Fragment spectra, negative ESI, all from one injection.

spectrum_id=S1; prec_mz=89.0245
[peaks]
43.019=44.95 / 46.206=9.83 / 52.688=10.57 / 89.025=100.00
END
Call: Mass differences fit CH2O2 to 43.019. Ion formula C3H5O3-; adduct and structure open. This scan alone may not settle the call. Retention 563 s. Collision energy 77.

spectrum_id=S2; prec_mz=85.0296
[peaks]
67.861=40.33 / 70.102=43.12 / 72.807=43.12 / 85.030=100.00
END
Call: Ion formula C4H5O2-; adduct and structure open. This scan alone may not settle the call. Much of the strong signal is not assigned to this ion. Retention 563 s. Collision energy 77.

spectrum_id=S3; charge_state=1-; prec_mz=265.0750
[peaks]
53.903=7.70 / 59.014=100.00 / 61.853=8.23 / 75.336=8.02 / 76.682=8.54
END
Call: Best ion formula, uncertain: C10H17O6S-. This scan alone may not settle the call. Retention 565 s. Collision energy 77.

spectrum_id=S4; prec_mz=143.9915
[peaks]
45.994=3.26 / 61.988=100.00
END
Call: Probably not a sample metabolite as such: salt cluster ion, C2H3NO5Na-. This scan alone may not settle the call. Retention 565 s. Collision energy 77.

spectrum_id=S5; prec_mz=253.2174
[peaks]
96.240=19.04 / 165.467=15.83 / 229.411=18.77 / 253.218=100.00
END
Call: Best ion formula, uncertain: C16H29O2-. This scan alone may not settle the call. Retention 565 s. Collision energy 77.

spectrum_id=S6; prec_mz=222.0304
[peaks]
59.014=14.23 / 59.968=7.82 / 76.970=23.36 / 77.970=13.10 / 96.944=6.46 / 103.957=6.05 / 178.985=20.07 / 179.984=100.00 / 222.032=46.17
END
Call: Likely inorganic or metal-containing ion. The spectrum may be mixed. Retention 565 s. Collision energy 77.

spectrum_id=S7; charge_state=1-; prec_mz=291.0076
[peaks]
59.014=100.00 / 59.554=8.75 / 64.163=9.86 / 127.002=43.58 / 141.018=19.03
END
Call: Ion formula C7H14Cl2N2O4P-; adduct and structure open. This scan alone may not settle the call. Retention 565 s. Collision energy 77.

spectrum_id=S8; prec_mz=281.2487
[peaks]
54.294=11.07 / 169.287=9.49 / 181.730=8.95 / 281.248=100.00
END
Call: Ion formula C18H33O2-; adduct and structure open. This scan alone may not settle the call. Retention 565 s. Collision energy 77.

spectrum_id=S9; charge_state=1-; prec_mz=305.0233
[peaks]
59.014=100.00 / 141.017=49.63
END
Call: Probably not a sample metabolite as such: salt cluster ion, C8H12O8Na3-. Retention 566 s. Collision energy 77.

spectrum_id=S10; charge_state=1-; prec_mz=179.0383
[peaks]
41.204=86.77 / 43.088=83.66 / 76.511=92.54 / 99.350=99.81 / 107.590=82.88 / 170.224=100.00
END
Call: Best ion formula, uncertain: C6H11O4S-. This scan alone may not settle the call. Much of the strong signal is not assigned to this ion. Retention 566 s. Collision energy 77.

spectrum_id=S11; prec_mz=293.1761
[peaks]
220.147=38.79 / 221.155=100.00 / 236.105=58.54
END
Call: C17H25O4-; most likely C17H26O4 as [M-H]-. No structure assigned. Retention 566 s. Collision energy 77.
Candidates for C17H26O4 [M-H]-, with the chance of each: CC(C)(C)C1=CC(O)(CCC(=O)O)C=C(C(C)(C)C)C1=O: 0.37; CCOC(=O)C1=CC(O)(C(C)(C)C)C(=O)C(C(C)(C)C)=C1: 0.04; (3,5-ditert-butyl-4-hydroxyphenyl) 3-hydroxypropanoate, CC(C)(C)c1cc(OC(=O)CCO)cc(C(C)(C)C)c1O: 0.04; none of these: 0.55

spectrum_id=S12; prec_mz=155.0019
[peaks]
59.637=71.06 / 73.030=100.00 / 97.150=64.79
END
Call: Best ion formula, uncertain: C3H7O5S-. This scan alone may not settle the call. Retention 566 s. Collision energy 77.

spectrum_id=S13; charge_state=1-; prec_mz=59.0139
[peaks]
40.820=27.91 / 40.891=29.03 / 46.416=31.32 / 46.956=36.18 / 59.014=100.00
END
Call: Ion formula C2H3O2-; adduct and structure open. This scan alone may not settle the call. Much of the strong signal is not assigned to this ion. Retention 566 s. Collision energy 77.

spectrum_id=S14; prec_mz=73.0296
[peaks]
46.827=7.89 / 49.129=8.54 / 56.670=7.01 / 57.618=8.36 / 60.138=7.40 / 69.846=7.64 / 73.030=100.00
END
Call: Ion formula C3H5O2-; adduct and structure open. This scan alone may not settle the call. Retention 567 s. Collision energy 77.

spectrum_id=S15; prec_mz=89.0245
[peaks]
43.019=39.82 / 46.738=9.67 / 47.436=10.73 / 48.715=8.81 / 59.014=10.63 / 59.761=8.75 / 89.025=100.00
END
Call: Mass differences fit CH2O to 59.014, CH2O2 to 43.019. Ion formula C3H5O3-; adduct and structure open. Retention 567 s. Collision energy 77.

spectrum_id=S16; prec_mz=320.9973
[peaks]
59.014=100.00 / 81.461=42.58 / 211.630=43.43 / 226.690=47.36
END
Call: Probably not a sample metabolite as such: salt cluster ion, C8H12O8Na2K-. This scan alone may not settle the call. Retention 567 s. Collision energy 77.

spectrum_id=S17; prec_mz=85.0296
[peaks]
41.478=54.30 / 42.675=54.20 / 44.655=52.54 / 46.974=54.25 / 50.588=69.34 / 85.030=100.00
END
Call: Ion formula C4H5O2-; adduct and structure open. This scan alone may not settle the call. Much of the strong signal is not assigned to this ion. Retention 567 s. Collision energy 77.

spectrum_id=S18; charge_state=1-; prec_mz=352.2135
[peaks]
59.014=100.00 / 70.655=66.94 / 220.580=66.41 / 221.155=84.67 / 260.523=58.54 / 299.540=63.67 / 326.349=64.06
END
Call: Best ion formula, uncertain: C19H30NO5-. This scan alone may not settle the call. Much of the strong signal is not assigned to this ion. Retention 567 s. Collision energy 77.

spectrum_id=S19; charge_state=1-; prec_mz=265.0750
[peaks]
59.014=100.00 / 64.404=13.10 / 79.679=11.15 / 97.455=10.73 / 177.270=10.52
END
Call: Best ion formula, uncertain: C10H17O6S-. This scan alone may not settle the call. Retention 568 s. Collision energy 77.

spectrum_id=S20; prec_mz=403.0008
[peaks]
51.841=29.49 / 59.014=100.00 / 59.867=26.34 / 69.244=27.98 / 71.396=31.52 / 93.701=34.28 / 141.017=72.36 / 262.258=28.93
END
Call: Probably not a sample metabolite as such: salt cluster ion, C10H15O10Na3K-. This scan alone may not settle the call. Retention 568 s. Collision energy 77.

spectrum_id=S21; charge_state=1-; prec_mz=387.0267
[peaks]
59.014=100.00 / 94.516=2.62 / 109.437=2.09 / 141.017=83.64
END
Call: Probably not a sample metabolite as such: salt cluster ion, C10H15O10Na4-. Retention 568 s. Collision energy 77.

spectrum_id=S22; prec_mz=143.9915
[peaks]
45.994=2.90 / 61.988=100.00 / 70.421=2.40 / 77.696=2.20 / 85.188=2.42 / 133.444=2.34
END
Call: Probably not a sample metabolite as such: salt cluster ion, C2H3NO5Na-. Retention 568 s. Collision energy 77.

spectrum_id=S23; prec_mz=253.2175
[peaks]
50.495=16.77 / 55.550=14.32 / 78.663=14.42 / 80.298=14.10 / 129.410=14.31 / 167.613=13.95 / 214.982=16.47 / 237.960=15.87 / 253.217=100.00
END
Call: Ion formula C16H29O2-; adduct and structure open. This scan alone may not settle the call. Much of the strong signal is not assigned to this ion. Retention 569 s. Collision energy 77.

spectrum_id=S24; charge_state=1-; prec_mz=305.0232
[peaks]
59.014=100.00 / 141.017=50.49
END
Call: Probably not a sample metabolite as such: salt cluster ion, C8H12O8Na3-. This scan alone may not settle the call. Retention 569 s. Collision energy 77.

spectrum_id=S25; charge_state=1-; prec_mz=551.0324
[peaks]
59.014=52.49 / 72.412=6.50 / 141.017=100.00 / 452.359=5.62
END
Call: Probably not a sample metabolite as such: salt cluster ion, C14H21O14Na6-. This scan alone may not settle the call. Retention 569 s. Collision energy 77.

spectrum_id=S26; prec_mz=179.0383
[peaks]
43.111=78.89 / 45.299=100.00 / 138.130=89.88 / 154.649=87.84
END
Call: Best ion formula, uncertain: C6H11O4S-. This scan alone may not settle the call. Much of the strong signal is not assigned to this ion. Retention 570 s. Collision energy 77.

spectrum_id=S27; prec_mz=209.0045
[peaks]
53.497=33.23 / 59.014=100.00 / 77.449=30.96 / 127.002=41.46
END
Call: Probably not a sample metabolite as such: salt cluster ion, C5H7O6Na2-. Retention 570 s. Collision energy 77.

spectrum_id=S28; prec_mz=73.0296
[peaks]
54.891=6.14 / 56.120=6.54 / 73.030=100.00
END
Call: Best ion formula, uncertain: C3H5O2-. This scan alone may not settle the call. Retention 570 s. Collision energy 77.

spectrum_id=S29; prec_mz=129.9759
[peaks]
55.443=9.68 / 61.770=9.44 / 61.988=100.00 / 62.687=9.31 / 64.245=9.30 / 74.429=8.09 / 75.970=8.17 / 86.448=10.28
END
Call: Probably not a sample metabolite as such: salt cluster ion, CHNO5Na-. This scan alone may not settle the call. Retention 570 s. Collision energy 77.

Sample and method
Species: Escherichia coli
MS platform: Thermo Orbitrap Exploris 240
Time: 4 h
Dose: 4x MIC
Material: bacterial cell pellet
Strain: clinical isolate
Title: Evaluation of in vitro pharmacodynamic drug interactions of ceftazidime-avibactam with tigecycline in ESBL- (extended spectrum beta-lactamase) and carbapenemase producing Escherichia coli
